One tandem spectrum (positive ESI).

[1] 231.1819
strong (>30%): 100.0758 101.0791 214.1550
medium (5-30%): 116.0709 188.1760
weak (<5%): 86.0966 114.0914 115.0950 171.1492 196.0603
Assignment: Mass differences fit NH3 to 214.1550. By mass alone: 116.0709 C5H10NO2+, 100.0758 C5H10NO+. Retention 34 s.

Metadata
Organism or sample type: Mus musculus
MS platform: Q Exactive
Preparation in this study: Fecal extracts analysed by untargeted LC-MS/MS on a Q Exactive.
Treatment: BSH inactive (BSH-)
Material: feces
Medium: high-fat diet
Study: BSH diet mouse fecal QE
